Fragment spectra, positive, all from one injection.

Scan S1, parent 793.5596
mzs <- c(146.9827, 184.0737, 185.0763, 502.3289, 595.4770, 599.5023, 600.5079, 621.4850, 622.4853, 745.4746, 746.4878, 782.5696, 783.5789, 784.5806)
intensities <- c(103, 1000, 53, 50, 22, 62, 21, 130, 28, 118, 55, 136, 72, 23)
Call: Best ion formula, uncertain: C45H79NO8P+. RT = 542 s

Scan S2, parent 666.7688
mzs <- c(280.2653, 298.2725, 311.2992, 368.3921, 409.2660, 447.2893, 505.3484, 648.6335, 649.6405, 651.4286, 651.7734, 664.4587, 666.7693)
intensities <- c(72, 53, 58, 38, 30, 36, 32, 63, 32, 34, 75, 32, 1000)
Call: Reads as inorganic or metal-containing ion. This scan alone may not settle the call. RT = 701 s

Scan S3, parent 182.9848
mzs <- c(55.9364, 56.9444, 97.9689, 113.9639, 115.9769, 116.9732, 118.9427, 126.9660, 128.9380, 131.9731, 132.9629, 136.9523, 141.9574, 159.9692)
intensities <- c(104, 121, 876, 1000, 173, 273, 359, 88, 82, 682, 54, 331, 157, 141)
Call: Reads as inorganic or metal-containing ion. RT = 811 s

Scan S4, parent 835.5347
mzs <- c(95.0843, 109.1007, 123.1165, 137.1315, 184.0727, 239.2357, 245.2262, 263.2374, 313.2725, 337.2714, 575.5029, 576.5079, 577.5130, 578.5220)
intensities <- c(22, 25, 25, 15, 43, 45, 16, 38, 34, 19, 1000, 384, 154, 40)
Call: Tentatively the lipid PI 34:2 (C43H79O13P, [M+H]+). RT = 793 s.
Peaks:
575.5029 = C37H67O4+
239.2357 = C16H31O+

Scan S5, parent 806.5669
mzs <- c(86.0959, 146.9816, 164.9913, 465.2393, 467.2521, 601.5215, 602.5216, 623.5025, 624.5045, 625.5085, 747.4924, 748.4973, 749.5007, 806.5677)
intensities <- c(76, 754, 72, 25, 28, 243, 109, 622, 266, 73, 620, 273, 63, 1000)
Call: Best ion formula, uncertain: C44H82NNaO8P+. RT = 786 s.
Peaks:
806.5677 = precursor
747.4924 = C41H73NaO8P+ (loss of C3H9N)
146.9816 = C2H5NaO4P+
86.0959 = C5H12N+

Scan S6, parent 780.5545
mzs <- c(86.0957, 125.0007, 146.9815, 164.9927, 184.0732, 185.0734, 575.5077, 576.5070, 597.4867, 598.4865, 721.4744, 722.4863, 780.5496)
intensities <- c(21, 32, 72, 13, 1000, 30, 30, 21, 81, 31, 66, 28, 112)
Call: Best ion formula, uncertain: C42H80NNaO8P+. RT = 710 s.
Peaks:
780.5496 = precursor
721.4744 = C39H71NaO8P+ (loss of C3H9N)
146.9815 = C2H5NaO4P+

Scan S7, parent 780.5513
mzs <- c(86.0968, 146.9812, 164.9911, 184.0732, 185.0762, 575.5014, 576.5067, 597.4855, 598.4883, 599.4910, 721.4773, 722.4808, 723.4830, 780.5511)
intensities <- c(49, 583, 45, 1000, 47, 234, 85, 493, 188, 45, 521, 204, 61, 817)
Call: Best ion formula, uncertain: C42H80NNaO8P+. RT = 613 s.
Peaks:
780.5511 = precursor
721.4773 = C39H71NaO8P+ (loss of C3H9N)
146.9812 = C2H5NaO4P+
86.0968 = C5H12N+

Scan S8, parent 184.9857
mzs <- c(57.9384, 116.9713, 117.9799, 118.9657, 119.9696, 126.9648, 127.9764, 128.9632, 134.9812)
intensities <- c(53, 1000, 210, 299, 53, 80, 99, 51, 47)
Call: Reads as inorganic or metal-containing ion. RT = 694 s

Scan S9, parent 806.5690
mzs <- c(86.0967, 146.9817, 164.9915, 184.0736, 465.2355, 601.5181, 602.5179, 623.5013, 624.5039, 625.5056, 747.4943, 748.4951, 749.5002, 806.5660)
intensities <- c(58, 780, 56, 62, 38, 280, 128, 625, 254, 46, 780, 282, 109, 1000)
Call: Best ion formula, uncertain: C44H82NNaO8P+. RT = 661 s.
Peaks:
806.5660 = precursor
747.4943 = C41H73NaO8P+ (loss of C3H9N)
465.2355 = C23H39NaO6P+
164.9915 = C2H7NaO5P+
146.9817 = C2H5NaO4P+
86.0967 = C5H12N+

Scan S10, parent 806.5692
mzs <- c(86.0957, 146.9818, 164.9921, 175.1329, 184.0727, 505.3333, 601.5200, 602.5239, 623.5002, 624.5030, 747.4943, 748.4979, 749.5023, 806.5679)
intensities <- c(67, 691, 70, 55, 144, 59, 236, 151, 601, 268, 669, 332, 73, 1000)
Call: Best ion formula, uncertain: C44H82NNaO8P+. Class: Glycerophospholipids. RT = 625 s.
Peaks:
806.5679 = precursor
747.4943 = C41H73NaO8P+ (loss of C3H9N)
601.5200 = C39H69O4+
175.1329 = C9H19O3+
164.9921 = C2H7NaO5P+
146.9818 = C2H5NaO4P+
86.0957 = C5H12N+

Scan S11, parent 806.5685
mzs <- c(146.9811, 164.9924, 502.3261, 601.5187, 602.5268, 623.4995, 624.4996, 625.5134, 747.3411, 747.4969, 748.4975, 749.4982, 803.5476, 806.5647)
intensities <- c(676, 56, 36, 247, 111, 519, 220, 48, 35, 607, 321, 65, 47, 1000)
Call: Best ion formula, uncertain: C44H82NNaO8P+. RT = 758 s.
Peaks:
806.5647 = precursor
748.4975 = C41H74NaO8P+•
747.4969 = C41H73NaO8P+ (loss of C3H9N)
502.3261 = C24H50NNaO6P+
164.9924 = C2H7NaO5P+
146.9811 = C2H5NaO4P+

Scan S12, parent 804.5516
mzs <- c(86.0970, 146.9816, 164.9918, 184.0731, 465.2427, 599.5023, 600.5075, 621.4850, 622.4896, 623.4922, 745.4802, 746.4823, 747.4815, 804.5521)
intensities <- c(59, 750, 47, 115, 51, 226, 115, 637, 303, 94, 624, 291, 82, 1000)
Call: Tentatively the lipid PC 36:4 (C44H80NO8P, [M+Na]+). RT = 573 s.
Peaks:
804.5521 = precursor
747.4815 = C40H71NNaO8P+•
745.4802 = C41H71NaO8P+ (loss of C3H9N)
600.5075 = C33H72NNaO4P+
164.9918 = C2H7NaO5P+
146.9816 = C2H5NaO4P+
86.0970 = C5H12N+

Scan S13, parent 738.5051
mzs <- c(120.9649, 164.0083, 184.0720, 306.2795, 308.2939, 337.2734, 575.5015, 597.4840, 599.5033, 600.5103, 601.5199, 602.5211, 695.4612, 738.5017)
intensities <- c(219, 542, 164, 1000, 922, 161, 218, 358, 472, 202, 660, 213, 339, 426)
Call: Best ion formula, uncertain: C39H74NNaO8P+. RT = 543 s.
Peaks:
738.5017 = precursor
695.4612 = C37H69NaO8P+ (loss of C2H5N)
597.4840 = C37H66NaO4+ (loss of C2H8NO4P)
337.2734 = C21H37O3+
308.2939 = C20H38NO+
306.2795 = C20H36NO+
184.0720 = C9H12O4+•
164.0083 = C2H8NNaO4P+

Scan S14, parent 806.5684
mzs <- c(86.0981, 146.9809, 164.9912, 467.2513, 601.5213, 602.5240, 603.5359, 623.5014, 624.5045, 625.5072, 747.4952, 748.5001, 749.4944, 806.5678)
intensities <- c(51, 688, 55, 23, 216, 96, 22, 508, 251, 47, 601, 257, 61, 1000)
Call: Best ion formula, uncertain: C44H82NNaO8P+. Class: Glycerophospholipids. RT = 785 s.
Peaks:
806.5678 = precursor
747.4952 = C41H73NaO8P+ (loss of C3H9N)
146.9809 = C2H5NaO4P+

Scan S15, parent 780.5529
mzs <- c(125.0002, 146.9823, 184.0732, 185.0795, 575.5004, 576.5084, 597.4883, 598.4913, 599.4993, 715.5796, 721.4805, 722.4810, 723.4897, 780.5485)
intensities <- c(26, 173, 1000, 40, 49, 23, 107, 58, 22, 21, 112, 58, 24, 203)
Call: Best ion formula, uncertain: C42H80NNaO8P+. RT = 743 s.
Peaks:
780.5485 = precursor
721.4805 = C39H71NaO8P+ (loss of C3H9N)
598.4913 = C33H70NNaO4P+ (loss of C9H10O4)
597.4883 = C39H65O4+ (loss of C3H15NNaO4P)
146.9823 = C2H5NaO4P+

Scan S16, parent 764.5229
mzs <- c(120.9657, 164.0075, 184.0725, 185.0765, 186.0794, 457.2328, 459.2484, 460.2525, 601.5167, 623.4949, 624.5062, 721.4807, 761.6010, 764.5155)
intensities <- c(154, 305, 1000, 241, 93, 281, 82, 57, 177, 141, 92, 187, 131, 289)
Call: Best ion formula, uncertain: C41H76NNaO8P+. RT = 565 s.
Peaks:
764.5155 = precursor
721.4807 = C39H71NaO8P+ (loss of C2H5N)
624.5062 = C35H72NNaO4P+ (loss of C6H4O4)
164.0075 = C2H8NNaO4P+

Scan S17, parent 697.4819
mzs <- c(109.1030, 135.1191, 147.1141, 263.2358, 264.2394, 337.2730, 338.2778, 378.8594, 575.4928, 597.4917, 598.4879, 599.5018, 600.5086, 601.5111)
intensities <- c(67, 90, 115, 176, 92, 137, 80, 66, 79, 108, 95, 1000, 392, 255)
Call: Likely formula C39H69O8P ([M+H]+, ion C39H70O8P+). Class: Glycerophospholipids. This scan alone may not settle the call. RT = 594 s.
Peaks:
600.5086 = C39H68O4+•
599.5018 = C39H67O4+ (loss of H3PO4)
337.2730 = C21H37O3+
263.2358 = C18H31O+

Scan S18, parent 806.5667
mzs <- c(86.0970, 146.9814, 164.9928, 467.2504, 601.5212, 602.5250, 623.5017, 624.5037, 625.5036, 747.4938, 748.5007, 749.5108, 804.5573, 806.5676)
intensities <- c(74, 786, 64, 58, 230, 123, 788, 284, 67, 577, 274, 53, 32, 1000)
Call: Best ion formula, uncertain: C44H82NNaO8P+. RT = 692 s.
Peaks:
806.5676 = precursor
749.5108 = C41H75NaO8P+ (loss of C3H7N)
748.5007 = C41H74NaO8P+•
747.4938 = C41H73NaO8P+ (loss of C3H9N)
164.9928 = C2H7NaO5P+
146.9814 = C2H5NaO4P+
86.0970 = C5H12N+

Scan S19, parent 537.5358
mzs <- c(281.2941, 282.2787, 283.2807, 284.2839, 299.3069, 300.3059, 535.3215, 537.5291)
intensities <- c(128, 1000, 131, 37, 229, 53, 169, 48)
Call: Tentatively N-[2-(hexadecanoylamino)ethyl]hexadecanamide, CCCCCCCCCCCCCCCC(=O)NCCNC(=O)CCCCCCCCCCCCCCC or a related isomer (C34H68N2O2, [M+H]+). Class: Fatty Acyls. RT = 724 s.
Structure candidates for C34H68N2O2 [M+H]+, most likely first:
N-[2-(hexadecanoylamino)ethyl]hexadecanamide, CCCCCCCCCCCCCCCC(=O)NCCNC(=O)CCCCCCCCCCCCCCC, p=0.68
something else, p=0.32
Peaks:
537.5291 = precursor
299.3069 = C18H39N2O+
282.2787 = C18H36NO+
281.2941 = C18H37N2+

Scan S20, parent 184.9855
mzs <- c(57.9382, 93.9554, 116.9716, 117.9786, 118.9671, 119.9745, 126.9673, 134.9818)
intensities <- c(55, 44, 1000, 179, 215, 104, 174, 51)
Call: Reads as inorganic or metal-containing ion. RT = 685 s

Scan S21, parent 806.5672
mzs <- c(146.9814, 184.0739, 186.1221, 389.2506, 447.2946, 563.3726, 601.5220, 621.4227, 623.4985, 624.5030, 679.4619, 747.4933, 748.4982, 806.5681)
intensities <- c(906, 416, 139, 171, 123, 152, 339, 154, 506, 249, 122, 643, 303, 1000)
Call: Best ion formula, uncertain: C46H81NO8P+. RT = 620 s.
Peaks:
806.5681 = precursor
747.4933 = C43H72O8P+ (loss of C3H9N)
623.4985 = C34H72O7P+ (loss of C12H9NO)
563.3726 = C29H56O8P+
184.0739 = C5H15NO4P+

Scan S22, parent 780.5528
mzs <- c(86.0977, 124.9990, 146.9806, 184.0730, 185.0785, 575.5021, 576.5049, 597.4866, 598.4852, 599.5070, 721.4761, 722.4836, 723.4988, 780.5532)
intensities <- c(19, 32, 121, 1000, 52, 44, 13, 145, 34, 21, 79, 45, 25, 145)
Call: Best ion formula, uncertain: C42H80NNaO8P+. RT = 741 s.
Peaks:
780.5532 = precursor
721.4761 = C39H71NaO8P+ (loss of C3H9N)

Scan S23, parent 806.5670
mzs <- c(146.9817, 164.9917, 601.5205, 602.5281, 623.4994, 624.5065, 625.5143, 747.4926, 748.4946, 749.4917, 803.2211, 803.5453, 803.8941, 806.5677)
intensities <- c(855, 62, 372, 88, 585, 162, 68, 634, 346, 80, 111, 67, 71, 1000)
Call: Best ion formula, uncertain: C44H82NNaO8P+. RT = 726 s.
Peaks:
806.5677 = precursor
747.4926 = C41H73NaO8P+ (loss of C3H9N)
624.5065 = C35H72NNaO4P+ (loss of C9H10O4)
601.5205 = C39H69O4+
164.9917 = C2H7NaO5P+
146.9817 = C2H5NaO4P+

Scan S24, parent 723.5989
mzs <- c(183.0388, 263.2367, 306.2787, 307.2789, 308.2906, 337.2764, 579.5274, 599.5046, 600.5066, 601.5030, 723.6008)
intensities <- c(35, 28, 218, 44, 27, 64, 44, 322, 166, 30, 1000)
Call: Best ion formula, uncertain: C44H80N2NaO4+. This ion alone may not settle the call. RT = 581 s.
Peaks:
723.6008 = precursor
599.5046 = C39H67O4+ (loss of C5H13N2Na)
579.5274 = C39H67N2O+ (loss of C5H13NaO3)
337.2764 = C24H35N+•
306.2787 = C20H36NO+
263.2367 = C18H31O+

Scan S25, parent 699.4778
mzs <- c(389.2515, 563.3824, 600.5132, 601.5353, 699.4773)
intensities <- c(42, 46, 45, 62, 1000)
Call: Best ion formula, uncertain: C39H70O8P+. What was isolated is the M+2 isotope of that ion. RT = 573 s

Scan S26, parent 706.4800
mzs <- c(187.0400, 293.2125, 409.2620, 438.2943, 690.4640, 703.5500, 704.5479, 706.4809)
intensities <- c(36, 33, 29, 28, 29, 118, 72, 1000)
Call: Best ion formula, uncertain: C40H69NO7P+. This scan alone may not settle the call. RT = 739 s

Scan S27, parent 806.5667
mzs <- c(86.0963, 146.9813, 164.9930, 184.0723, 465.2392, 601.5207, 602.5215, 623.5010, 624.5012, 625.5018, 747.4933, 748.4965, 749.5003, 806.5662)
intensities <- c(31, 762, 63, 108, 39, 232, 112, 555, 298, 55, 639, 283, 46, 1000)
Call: Best ion formula, uncertain: C44H82NNaO8P+. Class: Glycerophospholipids. RT = 627 s.
Peaks:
806.5662 = precursor
747.4933 = C41H73NaO8P+ (loss of C3H9N)
601.5207 = C39H69O4+
465.2392 = C23H39NaO6P+
164.9930 = C2H7NaO5P+
146.9813 = C2H5NaO4P+
86.0963 = C5H12N+

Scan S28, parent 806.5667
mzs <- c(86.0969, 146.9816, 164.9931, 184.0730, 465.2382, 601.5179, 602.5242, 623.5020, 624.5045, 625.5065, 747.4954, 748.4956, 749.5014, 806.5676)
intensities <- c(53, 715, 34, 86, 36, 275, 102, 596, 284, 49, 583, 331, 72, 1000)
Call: Best ion formula, uncertain: C44H82NNaO8P+. RT = 628 s.
Peaks:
806.5676 = precursor
747.4954 = C41H73NaO8P+ (loss of C3H9N)
465.2382 = C23H39NaO6P+
164.9931 = C2H7NaO5P+
146.9816 = C2H5NaO4P+
86.0969 = C5H12N+

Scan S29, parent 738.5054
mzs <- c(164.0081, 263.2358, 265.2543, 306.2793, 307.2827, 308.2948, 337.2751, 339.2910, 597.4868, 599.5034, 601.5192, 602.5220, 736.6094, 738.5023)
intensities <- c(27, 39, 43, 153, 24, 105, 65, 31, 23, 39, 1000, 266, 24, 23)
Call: Likely formula C39H74NO8P ([M+Na]+, ion C39H74NNaO8P+). Class: Glycerophospholipids. RT = 563 s.
Peaks:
738.5023 = precursor
337.2751 = C21H37O3+
308.2948 = C20H38NO+
306.2793 = C20H36NO+

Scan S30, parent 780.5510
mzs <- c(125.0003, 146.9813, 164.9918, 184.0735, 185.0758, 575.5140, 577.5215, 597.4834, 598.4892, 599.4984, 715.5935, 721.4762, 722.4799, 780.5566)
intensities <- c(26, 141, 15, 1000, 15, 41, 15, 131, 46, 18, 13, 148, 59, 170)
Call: Best ion formula, uncertain: C42H80NNaO8P+. RT = 742 s.
Peaks:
780.5566 = precursor
721.4762 = C39H71NaO8P+ (loss of C3H9N)
146.9813 = C2H5NaO4P+

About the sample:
Source given for the study: food metagenome
MS platform: maXis
Preparation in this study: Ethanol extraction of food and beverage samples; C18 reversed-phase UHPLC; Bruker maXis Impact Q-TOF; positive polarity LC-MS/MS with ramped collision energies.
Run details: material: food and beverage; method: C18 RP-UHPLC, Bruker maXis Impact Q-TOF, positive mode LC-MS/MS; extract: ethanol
Project: Global Foodomics dataset 3500
